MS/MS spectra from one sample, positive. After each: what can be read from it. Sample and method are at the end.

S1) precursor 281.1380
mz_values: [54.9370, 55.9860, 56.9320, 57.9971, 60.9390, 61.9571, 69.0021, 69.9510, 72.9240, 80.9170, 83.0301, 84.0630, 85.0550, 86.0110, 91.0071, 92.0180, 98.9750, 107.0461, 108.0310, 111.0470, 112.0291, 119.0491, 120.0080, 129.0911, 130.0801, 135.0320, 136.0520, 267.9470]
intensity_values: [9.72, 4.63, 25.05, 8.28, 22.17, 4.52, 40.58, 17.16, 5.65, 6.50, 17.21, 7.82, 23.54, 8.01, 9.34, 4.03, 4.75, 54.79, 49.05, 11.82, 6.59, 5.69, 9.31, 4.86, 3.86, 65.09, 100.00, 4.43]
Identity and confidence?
The ion is C15H21O5+. This scan alone may not settle the call. Much of the strong signal is not assigned to this ion. It comes off at 12.1 min.

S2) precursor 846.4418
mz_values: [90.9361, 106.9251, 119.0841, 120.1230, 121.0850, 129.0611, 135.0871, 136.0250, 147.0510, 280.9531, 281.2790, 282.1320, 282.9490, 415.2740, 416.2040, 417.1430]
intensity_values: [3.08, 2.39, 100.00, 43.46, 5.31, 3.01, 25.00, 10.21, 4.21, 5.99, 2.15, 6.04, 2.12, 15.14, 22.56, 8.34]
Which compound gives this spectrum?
Tentative composition C48H64NO12+. This ion alone may not settle the call. It comes off at 12.2 min.

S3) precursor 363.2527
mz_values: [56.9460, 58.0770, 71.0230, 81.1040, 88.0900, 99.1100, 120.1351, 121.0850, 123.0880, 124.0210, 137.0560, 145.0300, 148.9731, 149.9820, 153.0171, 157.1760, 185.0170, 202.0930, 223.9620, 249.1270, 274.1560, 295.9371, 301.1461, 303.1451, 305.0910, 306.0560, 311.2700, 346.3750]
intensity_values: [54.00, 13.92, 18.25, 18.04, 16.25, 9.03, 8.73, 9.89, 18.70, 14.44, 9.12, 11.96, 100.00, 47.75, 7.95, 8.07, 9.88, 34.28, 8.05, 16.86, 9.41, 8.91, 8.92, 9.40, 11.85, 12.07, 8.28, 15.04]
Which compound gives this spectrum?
Tentative composition C22H35O4+. This scan alone may not settle the call. Much of the strong signal is not assigned to this ion. It comes off at 12.1 min.

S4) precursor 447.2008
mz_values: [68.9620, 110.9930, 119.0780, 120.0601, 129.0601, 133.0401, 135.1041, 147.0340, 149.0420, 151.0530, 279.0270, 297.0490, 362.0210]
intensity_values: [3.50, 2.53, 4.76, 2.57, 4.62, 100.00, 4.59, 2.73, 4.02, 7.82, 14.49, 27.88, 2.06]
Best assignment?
Tentative composition C24H31O8+. This scan alone may not settle the call. Much of the strong signal is not assigned to this ion. It comes off at 12.2 min.

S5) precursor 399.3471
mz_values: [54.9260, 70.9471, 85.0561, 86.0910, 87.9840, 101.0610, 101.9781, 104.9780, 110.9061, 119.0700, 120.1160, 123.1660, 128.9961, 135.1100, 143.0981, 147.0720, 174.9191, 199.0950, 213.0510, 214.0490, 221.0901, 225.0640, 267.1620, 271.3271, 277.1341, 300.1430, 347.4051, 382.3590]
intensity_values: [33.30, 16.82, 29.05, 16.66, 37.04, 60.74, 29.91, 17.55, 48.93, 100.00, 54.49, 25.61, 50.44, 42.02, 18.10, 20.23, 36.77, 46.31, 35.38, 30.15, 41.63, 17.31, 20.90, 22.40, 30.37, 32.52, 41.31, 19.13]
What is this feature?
Ion C24H47O4+, likely [M+H]+ of C24H46O4; structure open. Much of the strong signal is not assigned to this ion. It comes off at 12.1 min.

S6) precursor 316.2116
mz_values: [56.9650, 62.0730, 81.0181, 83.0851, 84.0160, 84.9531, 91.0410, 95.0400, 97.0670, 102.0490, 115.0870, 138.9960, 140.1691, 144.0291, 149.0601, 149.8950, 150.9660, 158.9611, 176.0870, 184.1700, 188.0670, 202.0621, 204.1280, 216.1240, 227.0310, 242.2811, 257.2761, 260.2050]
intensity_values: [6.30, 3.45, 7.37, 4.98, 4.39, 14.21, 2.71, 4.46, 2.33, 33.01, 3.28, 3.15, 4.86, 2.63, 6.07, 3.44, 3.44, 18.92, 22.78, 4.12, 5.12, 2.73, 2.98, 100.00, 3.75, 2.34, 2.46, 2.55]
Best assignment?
Tentative composition C16H30NO5+. This scan alone may not settle the call. It comes off at 12.2 min.

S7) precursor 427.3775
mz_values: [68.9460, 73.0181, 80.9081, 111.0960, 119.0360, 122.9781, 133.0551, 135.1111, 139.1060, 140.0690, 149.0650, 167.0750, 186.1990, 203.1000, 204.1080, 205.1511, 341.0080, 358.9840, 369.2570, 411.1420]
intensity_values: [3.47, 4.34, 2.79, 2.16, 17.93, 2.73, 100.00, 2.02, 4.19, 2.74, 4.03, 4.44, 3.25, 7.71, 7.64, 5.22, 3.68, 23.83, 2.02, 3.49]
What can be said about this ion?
Tentative composition C26H51O4+. This scan alone may not settle the call. Much of the strong signal is not assigned to this ion. It comes off at 12.2 min.

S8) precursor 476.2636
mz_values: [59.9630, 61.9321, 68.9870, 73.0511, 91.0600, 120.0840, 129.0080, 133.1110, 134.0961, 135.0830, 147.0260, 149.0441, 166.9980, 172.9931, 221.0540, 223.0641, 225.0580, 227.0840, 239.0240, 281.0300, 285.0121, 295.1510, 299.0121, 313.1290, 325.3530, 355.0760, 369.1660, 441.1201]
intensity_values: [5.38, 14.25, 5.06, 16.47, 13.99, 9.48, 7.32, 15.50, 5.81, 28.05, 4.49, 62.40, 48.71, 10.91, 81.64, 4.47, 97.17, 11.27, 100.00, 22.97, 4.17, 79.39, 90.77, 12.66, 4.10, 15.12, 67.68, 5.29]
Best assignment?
Likely siloxane background ion. This scan alone may not settle the call. (p = 0.93). It comes off at 12.2 min.

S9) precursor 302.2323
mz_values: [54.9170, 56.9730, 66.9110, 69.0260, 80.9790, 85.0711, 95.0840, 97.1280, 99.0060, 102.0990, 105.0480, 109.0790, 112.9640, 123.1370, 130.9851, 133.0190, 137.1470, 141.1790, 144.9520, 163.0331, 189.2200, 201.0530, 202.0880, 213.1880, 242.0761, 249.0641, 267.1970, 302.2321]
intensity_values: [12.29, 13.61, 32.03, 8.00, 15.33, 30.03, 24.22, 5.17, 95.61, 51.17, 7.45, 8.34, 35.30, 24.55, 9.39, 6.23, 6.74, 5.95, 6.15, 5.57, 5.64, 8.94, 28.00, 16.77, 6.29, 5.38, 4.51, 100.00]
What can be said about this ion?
The ion is C16H32NO4+. This scan alone may not settle the call. Much of the strong signal is not assigned to this ion. It comes off at 12.2 min.

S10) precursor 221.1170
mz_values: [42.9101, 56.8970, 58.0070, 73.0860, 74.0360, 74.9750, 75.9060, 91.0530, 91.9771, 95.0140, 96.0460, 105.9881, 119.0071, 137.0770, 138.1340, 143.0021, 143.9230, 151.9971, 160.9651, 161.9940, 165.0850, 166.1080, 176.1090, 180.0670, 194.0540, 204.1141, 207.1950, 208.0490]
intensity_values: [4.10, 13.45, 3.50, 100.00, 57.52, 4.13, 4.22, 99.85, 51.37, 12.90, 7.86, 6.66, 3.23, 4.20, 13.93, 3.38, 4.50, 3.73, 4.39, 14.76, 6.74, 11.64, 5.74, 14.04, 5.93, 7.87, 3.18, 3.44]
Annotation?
Tentative composition C13H17O3+. This scan alone may not settle the call. Much of the strong signal is not assigned to this ion. It comes off at 12.2 min.

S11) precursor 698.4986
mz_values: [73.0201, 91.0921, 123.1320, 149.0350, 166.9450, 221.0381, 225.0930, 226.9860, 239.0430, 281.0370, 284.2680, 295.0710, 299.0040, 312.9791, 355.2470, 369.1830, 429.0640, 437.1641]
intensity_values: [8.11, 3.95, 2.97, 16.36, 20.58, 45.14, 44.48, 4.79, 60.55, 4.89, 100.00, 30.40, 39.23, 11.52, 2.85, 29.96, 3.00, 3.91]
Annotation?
Likely siloxane background ion. This scan alone may not settle the call. (p = 0.93). It comes off at 12.2 min.

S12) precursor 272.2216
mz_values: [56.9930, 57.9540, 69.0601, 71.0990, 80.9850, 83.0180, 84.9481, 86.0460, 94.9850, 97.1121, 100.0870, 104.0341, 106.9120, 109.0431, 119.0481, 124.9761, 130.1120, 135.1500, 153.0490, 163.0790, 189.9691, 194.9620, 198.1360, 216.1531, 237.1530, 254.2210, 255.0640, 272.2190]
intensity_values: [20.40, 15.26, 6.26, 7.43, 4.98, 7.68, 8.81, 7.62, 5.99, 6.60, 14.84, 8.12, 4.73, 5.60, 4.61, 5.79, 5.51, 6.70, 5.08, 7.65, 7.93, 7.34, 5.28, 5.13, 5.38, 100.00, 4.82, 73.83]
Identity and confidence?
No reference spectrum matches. Formula: undetermined. It comes off at 12.2 min.

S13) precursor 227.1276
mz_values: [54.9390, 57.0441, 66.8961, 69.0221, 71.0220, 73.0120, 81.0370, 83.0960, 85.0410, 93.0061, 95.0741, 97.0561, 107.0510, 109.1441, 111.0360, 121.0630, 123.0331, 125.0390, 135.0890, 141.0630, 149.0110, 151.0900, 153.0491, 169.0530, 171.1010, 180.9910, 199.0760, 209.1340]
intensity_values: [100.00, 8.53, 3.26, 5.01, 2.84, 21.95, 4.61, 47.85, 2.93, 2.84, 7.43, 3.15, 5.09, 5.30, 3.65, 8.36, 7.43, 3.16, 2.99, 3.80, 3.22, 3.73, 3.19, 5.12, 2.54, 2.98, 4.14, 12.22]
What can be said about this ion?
The ion is C12H19O4+. This scan alone may not settle the call. Much of the strong signal is not assigned to this ion. It comes off at 12.2 min.

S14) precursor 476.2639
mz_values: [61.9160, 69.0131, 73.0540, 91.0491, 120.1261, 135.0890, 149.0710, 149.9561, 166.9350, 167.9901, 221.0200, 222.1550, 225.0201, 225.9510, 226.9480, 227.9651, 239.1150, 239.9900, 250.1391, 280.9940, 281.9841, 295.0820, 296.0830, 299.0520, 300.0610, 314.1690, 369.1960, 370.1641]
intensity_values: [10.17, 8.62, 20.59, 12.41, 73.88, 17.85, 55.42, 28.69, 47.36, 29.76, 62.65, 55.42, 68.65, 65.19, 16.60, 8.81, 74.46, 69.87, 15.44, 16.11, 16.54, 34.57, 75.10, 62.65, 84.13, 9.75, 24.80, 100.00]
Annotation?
Likely siloxane background ion. This scan alone may not settle the call. (p = 0.93). It comes off at 12.2 min.

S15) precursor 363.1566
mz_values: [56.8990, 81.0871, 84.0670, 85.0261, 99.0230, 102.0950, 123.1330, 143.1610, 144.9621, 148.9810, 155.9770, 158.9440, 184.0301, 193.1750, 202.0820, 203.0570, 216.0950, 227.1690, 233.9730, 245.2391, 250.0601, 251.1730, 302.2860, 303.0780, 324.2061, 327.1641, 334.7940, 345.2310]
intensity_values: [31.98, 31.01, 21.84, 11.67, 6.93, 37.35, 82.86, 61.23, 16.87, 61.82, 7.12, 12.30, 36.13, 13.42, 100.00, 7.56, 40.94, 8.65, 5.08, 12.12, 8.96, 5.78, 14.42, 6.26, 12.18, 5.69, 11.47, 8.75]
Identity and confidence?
Tentative composition C21H24NaO4+. This ion alone may not settle the call. Much of the strong signal is not assigned to this ion. It comes off at 12.2 min.

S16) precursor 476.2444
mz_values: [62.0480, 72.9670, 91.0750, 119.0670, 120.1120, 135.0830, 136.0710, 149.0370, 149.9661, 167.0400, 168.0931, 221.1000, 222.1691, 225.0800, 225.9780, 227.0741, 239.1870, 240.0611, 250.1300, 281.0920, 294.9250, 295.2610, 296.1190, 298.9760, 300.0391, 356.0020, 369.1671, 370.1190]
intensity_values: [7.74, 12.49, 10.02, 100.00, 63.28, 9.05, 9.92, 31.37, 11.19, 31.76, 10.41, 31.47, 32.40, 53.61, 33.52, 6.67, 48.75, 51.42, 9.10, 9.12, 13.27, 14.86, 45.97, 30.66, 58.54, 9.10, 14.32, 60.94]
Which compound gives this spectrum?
Likely siloxane background ion. This scan alone may not settle the call. (p = 0.93). It comes off at 12.1 min.

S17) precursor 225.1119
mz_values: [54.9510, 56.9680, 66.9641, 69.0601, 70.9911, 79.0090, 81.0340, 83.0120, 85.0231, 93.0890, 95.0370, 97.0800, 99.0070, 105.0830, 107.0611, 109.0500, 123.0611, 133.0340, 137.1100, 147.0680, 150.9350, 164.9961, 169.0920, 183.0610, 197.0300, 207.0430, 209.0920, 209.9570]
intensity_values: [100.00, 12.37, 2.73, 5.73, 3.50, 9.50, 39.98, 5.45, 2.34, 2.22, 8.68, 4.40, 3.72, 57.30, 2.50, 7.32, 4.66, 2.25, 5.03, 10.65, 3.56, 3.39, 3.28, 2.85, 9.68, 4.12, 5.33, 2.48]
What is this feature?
The ion is C12H17O4+. This scan alone may not settle the call. It comes off at 12.2 min.

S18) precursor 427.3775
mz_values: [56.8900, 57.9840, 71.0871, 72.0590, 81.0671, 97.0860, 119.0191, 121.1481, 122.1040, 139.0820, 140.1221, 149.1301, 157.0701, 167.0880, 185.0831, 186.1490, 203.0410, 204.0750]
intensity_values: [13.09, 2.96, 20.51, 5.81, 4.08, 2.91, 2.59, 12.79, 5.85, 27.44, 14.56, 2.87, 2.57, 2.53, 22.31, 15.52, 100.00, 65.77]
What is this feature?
Tentative composition C26H51O4+. This scan alone may not settle the call. Much of the strong signal is not assigned to this ion. It comes off at 12.1 min.

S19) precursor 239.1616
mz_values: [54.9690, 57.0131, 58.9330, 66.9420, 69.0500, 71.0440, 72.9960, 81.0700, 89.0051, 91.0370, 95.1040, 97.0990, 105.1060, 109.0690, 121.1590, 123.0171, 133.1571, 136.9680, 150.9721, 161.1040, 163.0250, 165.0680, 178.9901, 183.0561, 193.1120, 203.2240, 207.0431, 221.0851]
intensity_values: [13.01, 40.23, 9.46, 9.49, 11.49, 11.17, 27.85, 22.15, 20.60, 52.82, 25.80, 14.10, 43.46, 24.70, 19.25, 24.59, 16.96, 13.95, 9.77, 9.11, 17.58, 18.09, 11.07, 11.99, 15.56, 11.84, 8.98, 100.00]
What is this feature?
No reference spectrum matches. Formula: undetermined. It comes off at 12.2 min.

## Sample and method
Organism or sample type: Homo sapiens
MS platform: Orbitrap Eclipse
Preparation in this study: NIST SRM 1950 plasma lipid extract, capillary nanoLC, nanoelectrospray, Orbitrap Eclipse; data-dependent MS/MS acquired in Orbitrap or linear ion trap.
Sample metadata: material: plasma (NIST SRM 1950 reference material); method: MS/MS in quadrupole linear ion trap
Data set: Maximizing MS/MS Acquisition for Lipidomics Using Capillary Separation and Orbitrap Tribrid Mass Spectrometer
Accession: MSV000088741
